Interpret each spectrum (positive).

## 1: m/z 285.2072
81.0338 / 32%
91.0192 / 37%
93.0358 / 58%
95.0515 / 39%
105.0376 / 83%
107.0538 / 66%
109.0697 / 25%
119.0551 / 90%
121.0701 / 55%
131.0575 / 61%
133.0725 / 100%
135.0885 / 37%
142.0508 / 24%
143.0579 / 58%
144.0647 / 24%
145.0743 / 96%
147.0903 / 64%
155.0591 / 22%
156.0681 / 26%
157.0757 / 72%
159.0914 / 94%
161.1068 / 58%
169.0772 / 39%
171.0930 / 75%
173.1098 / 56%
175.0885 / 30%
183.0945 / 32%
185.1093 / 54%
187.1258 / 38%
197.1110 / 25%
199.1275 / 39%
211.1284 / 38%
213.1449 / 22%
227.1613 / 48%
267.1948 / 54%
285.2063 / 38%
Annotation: Low-mass fragments fit 161.1068 C10H13N2+, 159.0914 C10H11N2+, 157.0757 C10H9N2+, 81.0338 C5H5O+. Elutes at 340 s.

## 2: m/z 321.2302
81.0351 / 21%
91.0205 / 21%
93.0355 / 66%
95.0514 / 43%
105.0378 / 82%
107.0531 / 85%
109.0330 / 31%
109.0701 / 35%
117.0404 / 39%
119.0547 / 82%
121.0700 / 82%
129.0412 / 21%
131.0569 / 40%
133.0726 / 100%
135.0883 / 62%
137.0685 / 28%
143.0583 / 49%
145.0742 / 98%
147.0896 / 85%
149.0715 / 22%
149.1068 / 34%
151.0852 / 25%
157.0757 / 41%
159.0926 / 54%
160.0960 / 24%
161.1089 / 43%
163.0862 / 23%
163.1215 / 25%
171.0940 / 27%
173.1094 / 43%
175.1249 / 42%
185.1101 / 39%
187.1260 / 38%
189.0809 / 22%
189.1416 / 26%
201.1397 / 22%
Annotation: Low-mass fragments fit 157.0757 C10H9N2+, 149.1068 C9H13N2+. Elutes at 341 s.

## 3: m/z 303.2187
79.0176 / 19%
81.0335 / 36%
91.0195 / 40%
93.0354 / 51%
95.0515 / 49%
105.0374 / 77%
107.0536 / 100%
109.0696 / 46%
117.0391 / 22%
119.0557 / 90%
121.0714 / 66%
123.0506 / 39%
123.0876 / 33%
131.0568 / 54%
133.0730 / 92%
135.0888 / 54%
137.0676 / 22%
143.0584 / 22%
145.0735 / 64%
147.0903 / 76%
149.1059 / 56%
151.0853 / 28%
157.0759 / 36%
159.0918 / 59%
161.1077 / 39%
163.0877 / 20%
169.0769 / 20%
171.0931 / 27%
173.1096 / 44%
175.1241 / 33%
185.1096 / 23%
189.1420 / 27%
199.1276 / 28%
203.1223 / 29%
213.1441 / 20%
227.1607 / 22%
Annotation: Low-mass fragments fit 161.1077 C10H13N2+, 159.0918 C10H11N2+, 157.0759 C10H9N2+, 81.0335 C5H5O+, 79.0176 C5H3O+. Elutes at 342 s.

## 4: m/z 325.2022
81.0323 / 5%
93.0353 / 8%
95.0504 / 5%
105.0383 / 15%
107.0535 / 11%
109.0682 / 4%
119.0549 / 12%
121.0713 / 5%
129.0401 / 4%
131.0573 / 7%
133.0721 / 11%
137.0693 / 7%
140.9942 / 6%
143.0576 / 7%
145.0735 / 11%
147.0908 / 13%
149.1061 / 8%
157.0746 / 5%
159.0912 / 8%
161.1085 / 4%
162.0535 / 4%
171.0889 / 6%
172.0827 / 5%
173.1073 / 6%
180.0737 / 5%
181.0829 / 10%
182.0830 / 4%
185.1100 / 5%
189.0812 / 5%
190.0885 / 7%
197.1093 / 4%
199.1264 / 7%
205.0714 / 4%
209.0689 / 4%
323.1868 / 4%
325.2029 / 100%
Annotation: Low-mass fragments fit 173.1073 C11H13N2+, 159.0912 C10H11N2+. Elutes at 342 s.

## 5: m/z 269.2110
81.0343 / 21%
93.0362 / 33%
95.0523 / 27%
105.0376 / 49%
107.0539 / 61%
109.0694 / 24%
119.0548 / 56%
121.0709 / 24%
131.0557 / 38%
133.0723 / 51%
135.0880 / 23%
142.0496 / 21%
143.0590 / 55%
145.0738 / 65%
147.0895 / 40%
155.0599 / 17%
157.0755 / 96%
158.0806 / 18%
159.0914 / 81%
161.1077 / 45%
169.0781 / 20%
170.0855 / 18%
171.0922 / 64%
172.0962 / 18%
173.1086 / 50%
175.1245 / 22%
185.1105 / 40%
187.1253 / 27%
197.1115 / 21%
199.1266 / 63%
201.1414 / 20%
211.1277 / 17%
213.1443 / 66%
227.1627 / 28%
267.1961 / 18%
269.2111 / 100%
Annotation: Neutral losses: C3H6 to 227.1627. Elutes at 343 s.

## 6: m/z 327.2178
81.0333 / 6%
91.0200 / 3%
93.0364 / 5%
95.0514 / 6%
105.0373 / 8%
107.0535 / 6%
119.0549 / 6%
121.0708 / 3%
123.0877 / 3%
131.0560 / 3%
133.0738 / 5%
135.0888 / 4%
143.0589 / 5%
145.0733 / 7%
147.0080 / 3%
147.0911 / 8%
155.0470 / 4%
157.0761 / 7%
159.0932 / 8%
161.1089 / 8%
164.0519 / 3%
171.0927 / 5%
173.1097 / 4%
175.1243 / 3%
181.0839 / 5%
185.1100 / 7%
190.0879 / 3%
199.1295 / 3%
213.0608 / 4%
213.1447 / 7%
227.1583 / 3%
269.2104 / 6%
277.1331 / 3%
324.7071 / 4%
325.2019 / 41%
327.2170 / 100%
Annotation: Best ion formula, uncertain: C19H27N4O+. A better scan would help confirm this. Elutes at 343 s.

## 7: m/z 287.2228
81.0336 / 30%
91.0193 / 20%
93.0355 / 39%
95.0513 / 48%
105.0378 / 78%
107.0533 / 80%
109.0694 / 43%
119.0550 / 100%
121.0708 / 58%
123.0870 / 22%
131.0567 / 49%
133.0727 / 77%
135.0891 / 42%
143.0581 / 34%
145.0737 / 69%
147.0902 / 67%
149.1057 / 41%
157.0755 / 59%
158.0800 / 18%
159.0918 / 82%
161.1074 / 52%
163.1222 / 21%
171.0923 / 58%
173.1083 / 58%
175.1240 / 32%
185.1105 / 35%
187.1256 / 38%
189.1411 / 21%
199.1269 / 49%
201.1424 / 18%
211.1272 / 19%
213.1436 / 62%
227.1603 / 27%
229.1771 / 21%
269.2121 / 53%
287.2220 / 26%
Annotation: Neutral losses: H2O to 269.2121. Low-mass fragments fit 161.1074 C10H13N2+, 159.0918 C10H11N2+, 157.0755 C10H9N2+, 81.0336 C5H5O+. Elutes at 344 s.

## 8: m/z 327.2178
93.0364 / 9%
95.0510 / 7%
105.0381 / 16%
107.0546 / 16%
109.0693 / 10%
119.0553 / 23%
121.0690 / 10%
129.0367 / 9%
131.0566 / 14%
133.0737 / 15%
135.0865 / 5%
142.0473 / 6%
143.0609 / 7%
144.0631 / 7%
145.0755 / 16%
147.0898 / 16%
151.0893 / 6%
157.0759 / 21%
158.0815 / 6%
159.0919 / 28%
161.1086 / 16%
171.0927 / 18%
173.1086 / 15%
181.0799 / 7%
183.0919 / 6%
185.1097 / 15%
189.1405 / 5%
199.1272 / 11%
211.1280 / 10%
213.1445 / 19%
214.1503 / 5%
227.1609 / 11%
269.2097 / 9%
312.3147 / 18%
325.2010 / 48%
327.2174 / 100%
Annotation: Low-mass fragments fit 159.0919 C10H11N2+, 157.0759 C10H9N2+, 145.0755 C9H9N2+, 143.0609 C9H7N2+. Elutes at 345 s.

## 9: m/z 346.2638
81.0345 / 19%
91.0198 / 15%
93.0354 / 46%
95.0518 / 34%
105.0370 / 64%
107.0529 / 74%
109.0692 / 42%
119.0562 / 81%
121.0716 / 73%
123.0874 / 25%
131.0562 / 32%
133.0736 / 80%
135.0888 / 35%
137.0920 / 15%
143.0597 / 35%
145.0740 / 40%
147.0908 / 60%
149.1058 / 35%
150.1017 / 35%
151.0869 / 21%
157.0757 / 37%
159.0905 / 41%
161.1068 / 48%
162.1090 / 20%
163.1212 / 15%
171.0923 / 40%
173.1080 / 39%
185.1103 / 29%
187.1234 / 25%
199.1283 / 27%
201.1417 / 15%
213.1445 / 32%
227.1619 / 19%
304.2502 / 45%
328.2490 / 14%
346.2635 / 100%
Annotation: Not annotated. Elutes at 345 s.

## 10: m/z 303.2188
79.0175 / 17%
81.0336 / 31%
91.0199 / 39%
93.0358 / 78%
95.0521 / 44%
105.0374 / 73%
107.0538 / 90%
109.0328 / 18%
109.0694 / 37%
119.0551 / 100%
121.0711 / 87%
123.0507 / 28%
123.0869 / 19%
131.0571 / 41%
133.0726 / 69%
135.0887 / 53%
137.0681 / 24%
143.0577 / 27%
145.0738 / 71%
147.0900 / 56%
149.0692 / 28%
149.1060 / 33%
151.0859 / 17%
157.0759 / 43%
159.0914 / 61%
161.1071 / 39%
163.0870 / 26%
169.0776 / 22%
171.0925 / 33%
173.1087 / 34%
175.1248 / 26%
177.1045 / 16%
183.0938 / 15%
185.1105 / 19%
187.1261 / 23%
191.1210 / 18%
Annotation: Low-mass fragments fit 161.1071 C10H13N2+, 159.0914 C10H11N2+, 157.0759 C10H9N2+, 81.0336 C5H5O+, 79.0175 C5H3O+. Elutes at 347 s.

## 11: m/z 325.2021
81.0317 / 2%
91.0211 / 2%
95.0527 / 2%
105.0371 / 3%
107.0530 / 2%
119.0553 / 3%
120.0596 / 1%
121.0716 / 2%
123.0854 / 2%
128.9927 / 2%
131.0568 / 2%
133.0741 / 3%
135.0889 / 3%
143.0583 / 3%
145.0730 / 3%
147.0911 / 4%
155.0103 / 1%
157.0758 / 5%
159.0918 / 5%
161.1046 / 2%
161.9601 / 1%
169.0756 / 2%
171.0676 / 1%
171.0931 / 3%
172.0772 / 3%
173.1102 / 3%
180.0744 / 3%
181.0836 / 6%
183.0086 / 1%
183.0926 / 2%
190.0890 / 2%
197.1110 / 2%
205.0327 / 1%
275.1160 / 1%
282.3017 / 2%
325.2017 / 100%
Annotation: Low-mass fragments fit 159.0918 C10H11N2+, 157.0758 C10H9N2+. Elutes at 348 s.

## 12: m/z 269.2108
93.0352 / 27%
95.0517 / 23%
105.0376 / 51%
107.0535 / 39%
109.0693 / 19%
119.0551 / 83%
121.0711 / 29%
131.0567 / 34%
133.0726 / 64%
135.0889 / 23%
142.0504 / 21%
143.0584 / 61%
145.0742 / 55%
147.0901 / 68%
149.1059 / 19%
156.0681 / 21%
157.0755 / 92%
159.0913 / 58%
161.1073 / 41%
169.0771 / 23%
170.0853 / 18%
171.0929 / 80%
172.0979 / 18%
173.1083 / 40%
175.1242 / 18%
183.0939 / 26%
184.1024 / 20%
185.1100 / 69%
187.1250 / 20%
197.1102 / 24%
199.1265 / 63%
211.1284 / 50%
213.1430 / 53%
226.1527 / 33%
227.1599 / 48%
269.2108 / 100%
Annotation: Not annotated. Elutes at 349 s.

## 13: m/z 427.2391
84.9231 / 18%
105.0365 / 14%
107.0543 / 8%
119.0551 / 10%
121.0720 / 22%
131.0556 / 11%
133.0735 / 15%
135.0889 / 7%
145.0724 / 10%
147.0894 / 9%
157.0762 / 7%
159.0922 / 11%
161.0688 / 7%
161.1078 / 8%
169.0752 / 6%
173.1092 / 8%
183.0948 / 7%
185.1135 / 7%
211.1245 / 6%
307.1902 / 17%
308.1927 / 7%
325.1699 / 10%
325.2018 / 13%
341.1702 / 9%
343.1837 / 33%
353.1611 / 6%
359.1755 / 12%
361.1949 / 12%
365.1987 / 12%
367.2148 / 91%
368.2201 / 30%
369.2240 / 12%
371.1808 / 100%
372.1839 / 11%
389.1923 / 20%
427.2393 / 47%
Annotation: Neutral losses: C5H8 to 359.1755. Low-mass fragments fit 161.1078 C10H13N2+, 159.0922 C10H11N2+, 157.0762 C10H9N2+. Elutes at 349 s.

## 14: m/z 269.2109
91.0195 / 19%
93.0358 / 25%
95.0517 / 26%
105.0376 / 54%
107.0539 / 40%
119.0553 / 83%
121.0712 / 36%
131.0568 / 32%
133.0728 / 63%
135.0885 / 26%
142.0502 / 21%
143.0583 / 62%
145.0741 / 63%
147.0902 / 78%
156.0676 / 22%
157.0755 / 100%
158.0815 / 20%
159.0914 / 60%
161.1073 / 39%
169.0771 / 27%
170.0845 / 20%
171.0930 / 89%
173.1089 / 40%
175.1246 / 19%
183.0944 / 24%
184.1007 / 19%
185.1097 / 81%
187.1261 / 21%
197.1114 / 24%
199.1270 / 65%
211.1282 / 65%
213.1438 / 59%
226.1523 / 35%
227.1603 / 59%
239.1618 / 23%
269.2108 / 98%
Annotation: Unknown. Elutes at 350 s.

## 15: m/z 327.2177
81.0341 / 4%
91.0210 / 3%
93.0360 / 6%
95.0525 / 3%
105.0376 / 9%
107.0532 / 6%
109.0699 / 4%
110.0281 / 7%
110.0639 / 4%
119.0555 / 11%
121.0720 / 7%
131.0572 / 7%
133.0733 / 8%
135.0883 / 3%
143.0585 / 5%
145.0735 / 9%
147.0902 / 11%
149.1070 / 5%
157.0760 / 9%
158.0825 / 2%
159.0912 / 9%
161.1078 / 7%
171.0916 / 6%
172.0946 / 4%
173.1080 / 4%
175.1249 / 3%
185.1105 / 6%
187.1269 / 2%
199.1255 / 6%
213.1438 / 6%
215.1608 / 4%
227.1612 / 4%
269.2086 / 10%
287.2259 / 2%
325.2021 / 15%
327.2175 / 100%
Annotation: Low-mass fragments fit 173.1080 C11H13N2+, 171.0916 C11H11N2+, 161.1078 C10H13N2+, 159.0912 C10H11N2+, 157.0760 C10H9N2+, 149.1070 C9H13N2+, 81.0341 C5H5O+. Elutes at 351 s.

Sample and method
Organism: Sarcophyton glaucum
Instrument: maXis
Strain: S. glaucum clade D
Material: soft coral crude extract
Method: C18 reverse phase, ESI positive, maXis
Latitude and longitude as deposited: 7.18 N, 134.36 E
Extract: dichloromethane-methanol (1:1)
Setting: Wonder Channel
Study: Sarcophyton coral samples from Palau
MassIVE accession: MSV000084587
